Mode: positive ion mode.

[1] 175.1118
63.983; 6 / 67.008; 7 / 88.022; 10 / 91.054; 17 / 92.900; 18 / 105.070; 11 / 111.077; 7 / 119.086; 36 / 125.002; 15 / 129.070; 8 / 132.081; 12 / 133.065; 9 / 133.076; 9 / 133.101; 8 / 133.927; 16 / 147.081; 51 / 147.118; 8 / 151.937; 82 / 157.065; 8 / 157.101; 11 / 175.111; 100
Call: The ion is C12H15O+. Retention time: 46 s.

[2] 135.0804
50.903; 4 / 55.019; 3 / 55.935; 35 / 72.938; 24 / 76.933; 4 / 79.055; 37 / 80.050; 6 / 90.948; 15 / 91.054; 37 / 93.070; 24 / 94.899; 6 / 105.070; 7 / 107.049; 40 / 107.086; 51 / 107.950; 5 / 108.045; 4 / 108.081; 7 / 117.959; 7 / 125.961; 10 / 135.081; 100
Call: The ion is C9H11O+. A better scan would help confirm this. Estimated probability 0.98. Retention time: 48 s.
Peak formulas, by exact mass: 55.019 = C3H3O+ (C6H8 lost) | 79.055 = C6H7+ (C3H4O lost) | 91.054 = C7H7+ (C2H4O lost) | 93.070 = C7H9+ (C2H2O lost) | 105.070 = C8H9+ (CH2O lost) | 107.049 = C7H7O+ (C2H4 lost) | 107.086 = C8H11+ (CO lost) | 135.081 = precursor

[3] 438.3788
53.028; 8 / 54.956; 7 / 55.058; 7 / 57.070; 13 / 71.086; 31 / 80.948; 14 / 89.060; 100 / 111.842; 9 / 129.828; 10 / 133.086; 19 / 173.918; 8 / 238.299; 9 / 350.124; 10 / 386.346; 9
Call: Ion C23H52NO6+, likely [M+NH4]+ of C23H48O6; structure open. Class: Organooxygen compounds. A better scan would help confirm this. Estimated probability 0.92. Retention time: 452 s.
Candidates for C23H48O6 [M+NH4]+, with the chance of each: 2-[2-[2-[2-(2-tridecoxyethoxy)ethoxy]ethoxy]ethoxy]ethanol, CCCCCCCCCCCCCOCCOCCOCCOCCOCCO: 30% | something else: 70%
Peak formulas, by exact mass: 57.070 = C4H9+ | 71.086 = C5H11+

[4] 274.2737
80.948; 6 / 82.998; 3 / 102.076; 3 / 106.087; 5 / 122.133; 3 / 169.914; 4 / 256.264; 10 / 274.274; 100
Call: Ion formula probably C16H36NO2+. Retention time: 512 s.

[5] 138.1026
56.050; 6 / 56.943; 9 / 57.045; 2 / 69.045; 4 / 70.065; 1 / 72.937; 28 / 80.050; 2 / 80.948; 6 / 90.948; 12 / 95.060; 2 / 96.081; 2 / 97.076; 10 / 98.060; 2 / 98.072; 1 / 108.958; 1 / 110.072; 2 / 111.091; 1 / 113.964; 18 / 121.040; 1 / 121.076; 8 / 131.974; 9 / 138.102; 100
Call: The ion is C7H12N3+. Retention time: 540 s.

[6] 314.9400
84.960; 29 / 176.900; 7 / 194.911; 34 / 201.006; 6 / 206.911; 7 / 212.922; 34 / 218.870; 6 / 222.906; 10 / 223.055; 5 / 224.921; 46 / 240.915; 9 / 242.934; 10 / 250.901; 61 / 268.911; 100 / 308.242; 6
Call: Reads as inorganic or metal-containing ion. Estimated probability 0.80. Retention time: 718 s.

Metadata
Acquired on: Q Exactive
Sample metadata: run type: blank
Study: SEED - Saliva Dataset
